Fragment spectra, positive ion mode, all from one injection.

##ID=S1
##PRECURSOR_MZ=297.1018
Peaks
84.081: 2.5 C5H10N+
122.071: 44.7 C6H8N3+ (loss of C6H9NO3S)
123.076: 5.7
269.105: 5.4 C11H17N4O2S+ (loss of CO)
297.103: 100.0 C12H17N4O3S+ precursor
//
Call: Best ion formula, uncertain: C12H17N4O3S+. Estimated probability 0.78. It comes off at 33 s.

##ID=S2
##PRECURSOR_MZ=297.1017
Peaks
112.076: 2.3 C6H10NO+ (loss of C6H7N3O2S)
121.961: 1.9
122.073: 32.7 C8H10O+•
123.079: 6.4
131.033: 2.5
132.100: 2.2
135.029: 2.2 C5H3N4O+ (loss of C7H14O2S)
149.060: 2.3 C9H9O2+ (loss of C3H8N4OS)
150.068: 2.1
154.042: 2.0 C6H8N3S+ (loss of C6H9NO3)
155.075: 2.6
162.107: 2.9
163.064: 2.5 C4H11N4OS+ (loss of C8H6O2)
166.098: 4.1 C8H12N3O+ (loss of C4H5NO2S)
171.140: 2.6
176.032: 1.8
176.105: 2.1
192.070: 3.3
205.128: 2.4
220.088: 2.0
223.087: 2.5
224.142: 1.7
229.010: 1.7
232.936: 1.8
233.139: 3.1 C12H17N4O+ (loss of O2S)
236.045: 3.1
239.053: 3.0
251.023: 2.8
252.092: 4.3
256.934: 2.3
263.905: 1.9
269.073: 1.8
269.107: 7.9 C11H17N4O2S+ (loss of CO)
289.143: 3.9
291.906: 2.6
297.100: 100.0 C12H17N4O3S+ precursor
//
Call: Best ion formula, uncertain: C12H17N4O3S+. This scan alone may not settle the call. Estimated probability 0.76. It comes off at 31 s.

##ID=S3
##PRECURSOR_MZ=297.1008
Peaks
122.072: 42.3 C6H8N3+ (loss of C6H9NO3S)
123.078: 2.4
150.068: 1.9
192.062: 2.7
204.134: 2.4
269.103: 2.9
297.101: 100.0 C12H17N4O3S+ precursor
//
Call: Best ion formula, uncertain: C12H17N4O3S+. This scan alone may not settle the call. Estimated probability 0.76. It comes off at 34 s.

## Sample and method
Sample origin: Homo sapiens
MS platform: maXis
Study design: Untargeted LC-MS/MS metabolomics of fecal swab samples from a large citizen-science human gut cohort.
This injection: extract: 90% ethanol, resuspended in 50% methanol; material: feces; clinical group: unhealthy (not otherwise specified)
Study: AmericanGut3K dataset
